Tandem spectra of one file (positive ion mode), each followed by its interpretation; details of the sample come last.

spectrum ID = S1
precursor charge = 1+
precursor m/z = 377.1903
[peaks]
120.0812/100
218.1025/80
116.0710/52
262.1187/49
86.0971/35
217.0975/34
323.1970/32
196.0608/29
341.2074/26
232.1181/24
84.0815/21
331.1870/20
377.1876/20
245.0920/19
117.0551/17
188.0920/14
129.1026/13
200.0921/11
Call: Best ion formula, uncertain: C16H29N2O8+. A better scan would help confirm this. It comes off at 2.8 min.
Fragment ions: 84.0815 = C5H10N+ | 86.0971 = C5H12N+ | 116.0710 = C5H10NO2+ | 117.0551 = C5H9O3+ | 120.0812 = C8H10N+ | 129.1026 = C6H13N2O+ | 188.0920 = C8H14NO4+ loss of C8H15NO4 | 196.0608 = C9H10NO4+ loss of C7H19NO4 | 200.0921 = C9H14NO4+ loss of C7H15NO4 | 218.1025 = C9H16NO5+ loss of C7H13NO3 | 232.1181 = C10H18NO5+ loss of C6H11NO3 | 245.0920 = C13H13N2O3+ loss of C3H16O5 | 331.1870 = C15H27N2O6+ loss of CH2O2

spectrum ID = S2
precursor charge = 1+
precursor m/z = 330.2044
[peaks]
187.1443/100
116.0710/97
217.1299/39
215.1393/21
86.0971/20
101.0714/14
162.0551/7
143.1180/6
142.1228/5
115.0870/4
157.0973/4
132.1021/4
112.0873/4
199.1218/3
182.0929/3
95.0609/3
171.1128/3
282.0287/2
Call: Likely formula C15H27N3O5 ([M+H]+, ion C15H28N3O5+). Class: Carboxylic acids and derivatives. It comes off at 2.8 min.
Possible structures for C15H27N3O5 [M+H]+ (probability): Thr-Ile-Pro, CCC(C)C(NC(=O)C(N)C(C)O)C(=O)N1CCCC1C(=O)O 17% | Thr-Leu-Pro, CC(C)CC(NC(=O)C(N)C(C)O)C(=O)N1CCCC1C(=O)O 9% | none of these 74%
Fragment ions: 86.0971 = C5H12N+ | 101.0714 = C4H9N2O+ | 115.0870 = C5H11N2O+ | 116.0710 = C5H10NO2+ | 142.1228 = C8H16NO+ loss of C7H12N2O4 | 143.1180 = C7H15N2O+ loss of C8H13NO4 | 157.0973 = C7H13N2O2+ loss of C8H15NO3 | 162.0551 = C9H8NO2+ loss of C6H20N2O3 | 187.1443 = C9H19N2O2+ loss of C6H9NO3 | 215.1393 = C10H19N2O3+ loss of C5H9NO2

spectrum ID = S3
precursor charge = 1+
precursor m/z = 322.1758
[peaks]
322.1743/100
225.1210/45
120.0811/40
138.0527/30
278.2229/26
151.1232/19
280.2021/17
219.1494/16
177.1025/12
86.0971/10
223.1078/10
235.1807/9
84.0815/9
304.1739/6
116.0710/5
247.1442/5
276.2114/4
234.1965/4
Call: Likely formula C14H25N3O4 ([M+Na]+, ion C14H25N3NaO4+). It comes off at 2.5 min.
Fragment ions: 84.0815 = C5H10N+ | 86.0971 = C5H12N+ | 116.0710 = C5H10NO2+ | 120.0811 = C8H10N+ | 138.0527 = C5H9NNaO2+ loss of C9H16N2O2 | 151.1232 = C9H15N2+ loss of C5H10NNaO4 | 177.1025 = C10H13N2O+ loss of C4H12NNaO3 | 219.1494 = C13H19N2O+ loss of CH6NNaO3 | 223.1078 = C11H15N2O3+ loss of C3H10NNaO | 225.1210 = C9H18N2NaO3+ loss of C5H7NO | 235.1807 = C14H23N2O+ loss of H2NNaO3 | 247.1442 = C14H19N2O2+ loss of H6NNaO2 | 322.1743 = C14H25N3NaO4+ (precursor)

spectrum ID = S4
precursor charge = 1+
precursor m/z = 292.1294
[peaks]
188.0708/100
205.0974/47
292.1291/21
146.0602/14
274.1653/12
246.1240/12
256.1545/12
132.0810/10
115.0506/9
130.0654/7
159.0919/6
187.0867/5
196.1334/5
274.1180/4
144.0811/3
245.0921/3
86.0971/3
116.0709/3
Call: Likely NC(CO)C(=O)NC(Cc1c[nH]c2ccccc12)C(=O)O or a close isomer (C14H17N3O4, [M+H]+). It comes off at 2.7 min.
Possible structures for C14H17N3O4 [M+H]+ (probability): NC(CO)C(=O)NC(Cc1c[nH]c2ccccc12)C(=O)O 72% | none of these 28%
Fragment ions: 115.0506 = C4H7N2O2+ loss of C10H11NO2 | 130.0654 = C9H8N+ loss of C5H10N2O4 | 132.0810 = C9H10N+ loss of C5H8N2O4 | 146.0602 = C9H8NO+ loss of C5H10N2O3 | 159.0919 = C10H11N2+ loss of C4H7NO4 | 187.0867 = C11H11N2O+ loss of C3H7NO3 | 188.0708 = C11H10NO2+ loss of C3H8N2O2 | 196.1334 = C11H18NO2+ loss of C3N2O2 | 205.0974 = C11H13N2O2+ loss of C3H5NO2 | 246.1240 = C13H16N3O2+ loss of CH2O2 | 292.1291 = C14H18N3O4+ (precursor)

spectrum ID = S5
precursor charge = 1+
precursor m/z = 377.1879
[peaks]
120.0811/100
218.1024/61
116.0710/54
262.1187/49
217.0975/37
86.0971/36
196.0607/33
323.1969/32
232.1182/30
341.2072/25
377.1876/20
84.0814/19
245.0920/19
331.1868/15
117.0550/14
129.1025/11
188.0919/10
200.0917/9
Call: Fragments with one fitting formula: 120.0811 C8H10N+, 117.0550 C5H9O3+, 116.0710 C5H10NO2+, 86.0971 C5H12N+, 84.0814 C5H10N+. It comes off at 2.8 min.

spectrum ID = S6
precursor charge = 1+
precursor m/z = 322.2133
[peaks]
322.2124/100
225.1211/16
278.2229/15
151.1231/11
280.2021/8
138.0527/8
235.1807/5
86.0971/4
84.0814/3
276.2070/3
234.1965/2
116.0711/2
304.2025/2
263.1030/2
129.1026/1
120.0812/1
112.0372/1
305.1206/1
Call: Best ion formula, uncertain: C17H28N3O3+. A better scan would help confirm this. It comes off at 2.7 min.
Possible structures for C17H27N3O3 [M+H]+ (probability): CC(=O)NC(CCCCNCCCCc1cccnc1)C(=O)O (in silico) 12% | none of these 88%
Fragment ions: 84.0814 = C5H10N+ | 86.0971 = C5H12N+ | 116.0711 = C5H10NO2+ | 120.0812 = C8H10N+ | 129.1026 = C6H13N2O+ loss of C11H15NO2 | 151.1231 = C9H15N2+ loss of C8H13NO3 | 234.1965 = C14H24N3+ loss of C3H4O3 | 235.1807 = C14H23N2O+ loss of C3H5NO2 | 276.2070 = C16H26N3O+ loss of CH2O2 | 278.2229 = C16H28N3O+ loss of CO2 | 280.2021 = C15H26N3O2+ loss of C2H2O | 304.2025 = C17H26N3O2+ loss of H2O | 322.2124 = C17H28N3O3+ (precursor)

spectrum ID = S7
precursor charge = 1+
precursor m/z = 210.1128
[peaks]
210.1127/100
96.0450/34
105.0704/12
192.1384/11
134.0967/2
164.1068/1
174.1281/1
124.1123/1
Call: Likely formula C11H15NO3 ([M+H]+, ion C11H16NO3+). It comes off at 2.6 min.
Possible structures for C11H15NO3 [M+H]+ (probability): O=C(CCCCCO)Oc1cccnc1 (in silico) 6% | 4-methyl-2-(2-oxo-1-pyridinyl)pentanoic acid, CC(C)CC(C(=O)O)n1ccccc1=O 4% | CCC(C)C(C(=O)O)n1ccccc1=O (in silico) 3% | none of these 87%
Fragment ions: 96.0450 = C5H6NO+ loss of C6H10O2 | 105.0704 = C8H9+ loss of C3H7NO3 | 134.0967 = C9H12N+ loss of C2H4O3 | 164.1068 = C10H14NO+ loss of CH2O2 | 210.1127 = C11H16NO3+ (precursor)

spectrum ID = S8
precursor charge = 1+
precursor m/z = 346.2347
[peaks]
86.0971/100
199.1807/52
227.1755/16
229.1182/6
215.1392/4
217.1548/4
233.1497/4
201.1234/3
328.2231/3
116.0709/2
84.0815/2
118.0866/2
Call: [M+H]+ of C16H31N3O5; a weak lead is Leu-Leu-Thr, CC(C)CC(N)C(=O)NC(CC(C)C)C(=O)NC(C(=O)O)C(C)O or something close to it. Class: Polypeptides. It comes off at 2.5 min.
Fragment ions: 86.0971 = C5H12N+ | 199.1807 = C11H23N2O+ loss of C5H9NO4 | 215.1392 = C10H19N2O3+ loss of C6H13NO2 | 217.1548 = C10H21N2O3+ loss of C6H11NO2 | 227.1755 = C12H23N2O2+ loss of C4H9NO3 | 229.1182 = C10H17N2O4+ loss of C6H15NO

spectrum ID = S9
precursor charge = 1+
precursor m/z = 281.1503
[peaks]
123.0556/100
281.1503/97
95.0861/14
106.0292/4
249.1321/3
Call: Best ion formula, uncertain: C14H21N2O4+. It comes off at 2.8 min.
Fragment ions: 95.0861 = C7H11+ loss of C7H10N2O4 | 106.0292 = C6H4NO+ loss of C8H17NO3 | 123.0556 = C6H7N2O+ loss of C8H14O3 | 281.1503 = C14H21N2O4+ (precursor)

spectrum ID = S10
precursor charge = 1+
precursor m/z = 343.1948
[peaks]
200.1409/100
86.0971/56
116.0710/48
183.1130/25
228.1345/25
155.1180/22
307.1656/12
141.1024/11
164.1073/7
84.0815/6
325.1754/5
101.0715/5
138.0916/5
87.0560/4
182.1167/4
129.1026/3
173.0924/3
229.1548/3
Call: Fragments with one fitting formula: 116.0710 C5H10NO2+, 101.0715 C4H9N2O+, 86.0971 C5H12N+, 84.0815 C5H10N+. It comes off at 2.7 min.

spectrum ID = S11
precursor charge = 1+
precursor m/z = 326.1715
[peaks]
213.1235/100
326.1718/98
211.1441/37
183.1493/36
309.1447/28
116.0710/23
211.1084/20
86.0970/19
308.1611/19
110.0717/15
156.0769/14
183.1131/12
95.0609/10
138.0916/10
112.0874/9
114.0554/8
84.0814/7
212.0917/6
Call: [M+H]+ of C15H23N3O5; a weak lead is O=C(O)C1CCCN1C(=O)C1CCCN1C(=O)C1CC(O)CN1 or something close to it. It comes off at 2.6 min.
Possible structures for C15H23N3O5 [M+H]+ (probability): O=C(O)C1CCCN1C(=O)C1CCCN1C(=O)C1CC(O)CN1 56% | none of these 44%
Fragment ions: 84.0814 = C5H10N+ | 86.0970 = C5H12N+ | 95.0609 = C5H7N2+ | 110.0717 = C5H8N3+ | 112.0874 = C5H10N3+ | 114.0554 = C5H8NO2+ | 116.0710 = C5H10NO2+ | 138.0916 = C8H12NO+ loss of C7H12N2O4 | 156.0769 = C6H10N3O2+ loss of C9H14O3 | 183.1131 = C9H15N2O2+ loss of C6H9NO3 | 183.1493 = C10H19N2O+ loss of C5H5NO4 | 211.1084 = C10H15N2O3+ loss of C5H9NO2 | 211.1441 = C11H19N2O2+ loss of C4H5NO3 | 212.0917 = C10H14NO4+ loss of C5H10N2O | 213.1235 = C10H17N2O3+ loss of C5H7NO2 | 308.1611 = C15H22N3O4+ loss of H2O | 309.1447 = C15H21N2O5+ loss of NH3 | 326.1718 = C15H24N3O5+ (precursor)

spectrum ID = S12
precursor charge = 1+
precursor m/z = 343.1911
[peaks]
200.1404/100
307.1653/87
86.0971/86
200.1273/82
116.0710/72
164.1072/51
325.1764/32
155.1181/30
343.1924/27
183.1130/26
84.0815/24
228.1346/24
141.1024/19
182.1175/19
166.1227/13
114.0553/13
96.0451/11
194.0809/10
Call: Fragments with one fitting formula: 116.0710 C5H10NO2+, 114.0553 C5H8NO2+, 96.0451 C5H6NO+, 86.0971 C5H12N+, 84.0815 C5H10N+. It comes off at 2.6 min.

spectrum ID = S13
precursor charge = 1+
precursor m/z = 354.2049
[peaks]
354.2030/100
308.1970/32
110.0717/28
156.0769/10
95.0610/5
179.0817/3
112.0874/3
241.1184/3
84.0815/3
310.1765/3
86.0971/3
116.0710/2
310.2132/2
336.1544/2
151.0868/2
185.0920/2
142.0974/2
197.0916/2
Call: Likely formula C17H27N3O5 ([M+H]+, ion C17H28N3O5+). It comes off at 2.6 min.
Possible structures for C17H27N3O5 [M+H]+ (probability): O=C(O)CCCCCCCCCC(=O)NC(Cc1cnc[nH]1)C(=O)O (in silico) 19% | none of these 81%
Fragment ions: 84.0815 = C5H10N+ | 86.0971 = C5H12N+ | 95.0610 = C5H7N2+ | 110.0717 = C5H8N3+ | 112.0874 = C5H10N3+ | 116.0710 = C5H10NO2+ | 142.0974 = C6H12N3O+ | 151.0868 = C8H11N2O+ | 156.0769 = C6H10N3O2+ loss of C11H18O3 | 179.0817 = C9H11N2O2+ loss of C8H17NO3 | 185.0920 = C8H13N2O3+ loss of C9H15NO2 | 197.0916 = C9H13N2O3+ loss of C8H15NO2 | 241.1184 = C11H17N2O4+ loss of C6H11NO | 308.1970 = C16H26N3O3+ loss of CH2O2 | 310.1765 = C15H24N3O4+ loss of C2H4O | 310.2132 = C16H28N3O3+ loss of CO2 | 354.2030 = C17H28N3O5+ (precursor)

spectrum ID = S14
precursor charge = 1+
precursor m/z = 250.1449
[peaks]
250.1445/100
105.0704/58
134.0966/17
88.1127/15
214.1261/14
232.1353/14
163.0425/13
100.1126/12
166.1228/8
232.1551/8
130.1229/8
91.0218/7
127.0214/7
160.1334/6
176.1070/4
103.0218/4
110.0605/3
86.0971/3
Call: Best ion formula, uncertain: C14H20NO3+. It comes off at 2.6 min.
Fragment ions: 86.0971 = C5H12N+ loss of C9H8O3 | 88.1127 = C5H14N+ loss of C9H6O3 | 100.1126 = C6H14N+ loss of C8H6O3 | 105.0704 = C8H9+ loss of C6H11NO3 | 110.0605 = C6H8NO+ loss of C8H12O2 | 130.1229 = C7H16NO+ loss of C7H4O2 | 134.0966 = C9H12N+ loss of C5H8O3 | 166.1228 = C10H16NO+ loss of C4H4O2 | 176.1070 = C11H14NO+ loss of C3H6O2 | 250.1445 = C14H20NO3+ (precursor)

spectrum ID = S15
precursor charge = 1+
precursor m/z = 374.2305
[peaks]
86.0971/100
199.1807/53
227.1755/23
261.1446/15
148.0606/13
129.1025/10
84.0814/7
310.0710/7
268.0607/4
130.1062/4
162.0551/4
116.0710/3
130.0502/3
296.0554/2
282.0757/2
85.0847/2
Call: [M+H]+ of C17H31N3O6; a weak lead is Ile-Ile-Glu, CCC(C)C(N)C(=O)NC(C(=O)NC(CCC(=O)O)C(=O)O)C(C)CC or something close to it. It comes off at 2.7 min.
Possible structures for C17H31N3O6 [M+H]+ (probability): Ile-Ile-Glu, CCC(C)C(N)C(=O)NC(C(=O)NC(CCC(=O)O)C(=O)O)C(C)CC 16% | Leu-Leu-Glu, CC(C)CC(N)C(=O)NC(CC(C)C)C(=O)NC(CCC(=O)O)C(=O)O 10% | Ile-Leu-Glu, CCC(C)C(N)C(=O)NC(CC(C)C)C(=O)NC(CCC(=O)O)C(=O)O 7% | Leu-Ile-Glu, CCC(C)C(NC(=O)C(N)CC(C)C)C(=O)NC(CCC(=O)O)C(=O)O 5% | none of these 62%
Fragment ions: 84.0814 = C5H10N+ | 86.0971 = C5H12N+ | 129.1025 = C6H13N2O+ | 148.0606 = C5H10NO4+ | 199.1807 = C11H23N2O+ loss of C6H9NO5 | 227.1755 = C12H23N2O2+ loss of C5H9NO4 | 261.1446 = C11H21N2O5+ loss of C6H11NO

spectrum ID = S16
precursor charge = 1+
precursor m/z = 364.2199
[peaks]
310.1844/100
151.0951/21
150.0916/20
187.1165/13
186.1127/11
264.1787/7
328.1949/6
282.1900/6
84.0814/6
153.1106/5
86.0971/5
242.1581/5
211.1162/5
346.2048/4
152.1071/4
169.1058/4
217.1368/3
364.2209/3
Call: Fragments with one fitting formula: 86.0971 C5H12N+, 84.0814 C5H10N+. It comes off at 2.5 min.

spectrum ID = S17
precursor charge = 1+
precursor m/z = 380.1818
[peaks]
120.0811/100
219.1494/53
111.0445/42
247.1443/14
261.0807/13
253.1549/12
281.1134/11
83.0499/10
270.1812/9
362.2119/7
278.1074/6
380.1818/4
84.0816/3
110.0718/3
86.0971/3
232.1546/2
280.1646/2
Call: Best ion formula, uncertain: C18H26N3O6+. It comes off at 2.6 min.
Fragment ions: 83.0499 = C5H7O+ | 111.0445 = C6H7O2+ | 120.0811 = C8H10N+ | 219.1494 = C13H19N2O+ loss of C5H7NO5 | 247.1443 = C14H19N2O2+ loss of C4H7NO4 | 253.1549 = C13H21N2O3+ loss of C5H5NO3 | 281.1134 = C13H17N2O5+ loss of C5H9NO | 380.1818 = C18H26N3O6+ (precursor)

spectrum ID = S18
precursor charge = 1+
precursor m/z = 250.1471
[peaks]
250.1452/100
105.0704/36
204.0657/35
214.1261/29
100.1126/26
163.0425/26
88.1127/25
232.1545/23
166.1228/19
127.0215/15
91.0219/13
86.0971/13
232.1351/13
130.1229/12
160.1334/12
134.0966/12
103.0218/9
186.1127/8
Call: Losses from the precursor: 2 H2O to 214.1261. Fragments with one fitting formula: 100.1126 C6H14N+, 88.1127 C5H14N+, 86.0971 C5H12N+. It comes off at 2.6 min.

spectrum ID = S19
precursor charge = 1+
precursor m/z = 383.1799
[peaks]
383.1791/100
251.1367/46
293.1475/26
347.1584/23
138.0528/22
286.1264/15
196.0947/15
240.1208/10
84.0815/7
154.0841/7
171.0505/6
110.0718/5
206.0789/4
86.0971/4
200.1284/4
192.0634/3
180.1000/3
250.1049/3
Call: Likely formula C16H28N2O7 ([M+Na]+, ion C16H28N2NaO7+). It comes off at 2.6 min.
Fragment ions: 84.0815 = C5H10N+ | 86.0971 = C5H12N+ | 138.0528 = C5H9NNaO2+ | 154.0841 = C6H13NNaO2+ | 171.0505 = C4H11O7+ | 180.1000 = C8H15NNaO2+ | 192.0634 = C8H11NNaO3+ loss of C8H17NO4 | 196.0947 = C8H15NNaO3+ loss of C8H13NO4 | 200.1284 = C10H18NO3+ loss of C6H10NNaO4 | 206.0789 = C9H13NNaO3+ loss of C7H15NO4 | 240.1208 = C10H19NNaO4+ loss of C6H9NO3 | 250.1049 = C11H17NNaO4+ loss of C5H11NO3 | 251.1367 = C11H20N2NaO3+ loss of C5H8O4 | 286.1264 = C11H21NNaO6+ loss of C5H7NO | 293.1475 = C13H22N2NaO4+ loss of C3H6O3 | 383.1791 = C16H28N2NaO7+ (precursor)

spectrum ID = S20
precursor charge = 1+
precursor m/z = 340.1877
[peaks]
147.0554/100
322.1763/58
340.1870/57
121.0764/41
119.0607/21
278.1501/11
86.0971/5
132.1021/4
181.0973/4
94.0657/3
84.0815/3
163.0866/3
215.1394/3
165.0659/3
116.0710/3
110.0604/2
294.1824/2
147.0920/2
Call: Likely formula C16H25N3O5 ([M+H]+, ion C16H26N3O5+). It comes off at 2.7 min.
Fragment ions: 86.0971 = C5H12N+ | 119.0607 = C7H7N2+ | 121.0764 = C7H9N2+ | 147.0554 = C8H7N2O+ loss of C8H19NO4 | 278.1501 = C14H20N3O3+ loss of C2H6O2 | 322.1763 = C16H24N3O4+ loss of H2O | 340.1870 = C16H26N3O5+ (precursor)

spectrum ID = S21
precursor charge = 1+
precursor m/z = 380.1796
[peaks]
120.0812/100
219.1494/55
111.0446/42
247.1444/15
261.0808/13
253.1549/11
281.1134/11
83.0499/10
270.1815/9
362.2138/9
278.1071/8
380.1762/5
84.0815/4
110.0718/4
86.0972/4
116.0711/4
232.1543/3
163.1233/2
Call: Best ion formula, uncertain: C18H26N3O6+. It comes off at 2.5 min.
Fragment ions: 83.0499 = C5H7O+ | 84.0815 = C5H10N+ | 110.0718 = C5H8N3+ | 111.0446 = C6H7O2+ | 120.0812 = C8H10N+ | 219.1494 = C13H19N2O+ loss of C5H7NO5 | 247.1444 = C14H19N2O2+ loss of C4H7NO4 | 253.1549 = C13H21N2O3+ loss of C5H5NO3 | 281.1134 = C13H17N2O5+ loss of C5H9NO

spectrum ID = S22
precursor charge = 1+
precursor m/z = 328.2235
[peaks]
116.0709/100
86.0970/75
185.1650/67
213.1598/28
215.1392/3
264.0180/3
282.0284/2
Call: [M+H]+ of C16H29N3O4; a weak lead is Leu-Val-Pro, CC(C)CC(N)C(=O)NC(C(=O)N1CCCC1C(=O)O)C(C)C or something close to it. It comes off at 2.8 min.
Possible structures for C16H29N3O4 [M+H]+ (probability): Ile-Val-Pro, CCC(C)C(N)C(=O)NC(C(=O)N1CCCC1C(=O)O)C(C)C 10% | Val-Ile-Pro, CCC(C)C(NC(=O)C(N)C(C)C)C(=O)N1CCCC1C(=O)O 8% | Leu-Val-Pro, CC(C)CC(N)C(=O)NC(C(=O)N1CCCC1C(=O)O)C(C)C 6% | Val-Leu-Pro, CC(C)CC(NC(=O)C(N)C(C)C)C(=O)N1CCCC1C(=O)O 4% | none of these 72%
Fragment ions: 86.0970 = C5H12N+ | 116.0709 = C5H10NO2+ | 185.1650 = C10H21N2O+ loss of C6H9NO3 | 213.1598 = C11H21N2O2+ loss of C5H9NO2

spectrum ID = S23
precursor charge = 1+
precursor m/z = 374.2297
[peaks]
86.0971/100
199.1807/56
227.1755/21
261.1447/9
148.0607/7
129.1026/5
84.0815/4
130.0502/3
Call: [M+H]+ of C17H31N3O6; a weak lead is Ile-Ile-Glu, CCC(C)C(N)C(=O)NC(C(=O)NC(CCC(=O)O)C(=O)O)C(C)CC or something close to it. It comes off at 2.5 min.
Possible structures for C17H31N3O6 [M+H]+ (probability): Ile-Ile-Glu, CCC(C)C(N)C(=O)NC(C(=O)NC(CCC(=O)O)C(=O)O)C(C)CC 17% | Leu-Leu-Glu, CC(C)CC(N)C(=O)NC(CC(C)C)C(=O)NC(CCC(=O)O)C(=O)O 10% | Ile-Leu-Glu, CCC(C)C(N)C(=O)NC(CC(C)C)C(=O)NC(CCC(=O)O)C(=O)O 7% | Leu-Ile-Glu, CCC(C)C(NC(=O)C(N)CC(C)C)C(=O)NC(CCC(=O)O)C(=O)O 5% | none of these 61%
Fragment ions: 84.0815 = C5H10N+ | 86.0971 = C5H12N+ | 129.1026 = C6H13N2O+ | 148.0607 = C5H10NO4+ | 199.1807 = C11H23N2O+ loss of C6H9NO5 | 227.1755 = C12H23N2O2+ loss of C5H9NO4 | 261.1447 = C11H21N2O5+ loss of C6H11NO

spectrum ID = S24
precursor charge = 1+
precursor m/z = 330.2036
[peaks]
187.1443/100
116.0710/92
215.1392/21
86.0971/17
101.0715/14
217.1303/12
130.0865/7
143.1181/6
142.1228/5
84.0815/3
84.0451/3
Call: Likely formula C15H27N3O5 ([M+H]+, ion C15H28N3O5+). It comes off at 2.7 min.
Possible structures for C15H27N3O5 [M+H]+ (probability): Thr-Ile-Pro, CCC(C)C(NC(=O)C(N)C(C)O)C(=O)N1CCCC1C(=O)O 17% | Thr-Leu-Pro, CC(C)CC(NC(=O)C(N)C(C)O)C(=O)N1CCCC1C(=O)O 9% | none of these 74%
Fragment ions: 86.0971 = C5H12N+ | 101.0715 = C4H9N2O+ | 116.0710 = C5H10NO2+ | 130.0865 = C6H12NO2+ | 142.1228 = C8H16NO+ loss of C7H12N2O4 | 143.1181 = C7H15N2O+ loss of C8H13NO4 | 187.1443 = C9H19N2O2+ loss of C6H9NO3 | 215.1392 = C10H19N2O3+ loss of C5H9NO2

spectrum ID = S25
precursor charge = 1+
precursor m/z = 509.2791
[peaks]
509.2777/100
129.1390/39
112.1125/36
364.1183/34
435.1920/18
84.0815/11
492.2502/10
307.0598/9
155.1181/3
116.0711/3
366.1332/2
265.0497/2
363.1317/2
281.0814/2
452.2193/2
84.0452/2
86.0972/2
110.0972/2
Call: Likely formula C28H36N4O5 ([M+H]+, ion C28H37N4O5+). A better scan would help confirm this. It comes off at 2.5 min.
Fragment ions: 84.0452 = C4H6NO+ | 84.0815 = C5H10N+ | 86.0972 = C5H12N+ | 110.0972 = C7H12N+ | 112.1125 = C7H14N+ | 116.0711 = C5H10NO2+ | 129.1390 = C7H17N2+ | 155.1181 = C8H15N2O+ | 265.0497 = C16H9O4+ | 281.0814 = C17H13O4+ | 364.1183 = C21H18NO5+ loss of C7H19N3 | 435.1920 = C25H27N2O5+ loss of C3H10N2 | 452.2193 = C25H30N3O5+ loss of C3H7N | 492.2502 = C28H34N3O5+ loss of NH3 | 509.2777 = C28H37N4O5+ (precursor)

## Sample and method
Sample origin: Mus musculus
Acquired on: Q Exactive
Study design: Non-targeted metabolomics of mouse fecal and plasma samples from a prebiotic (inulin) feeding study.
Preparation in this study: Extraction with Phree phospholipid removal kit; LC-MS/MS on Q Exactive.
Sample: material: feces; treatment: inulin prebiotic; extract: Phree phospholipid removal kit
Title: Plasma and Fecal Samples
Accession: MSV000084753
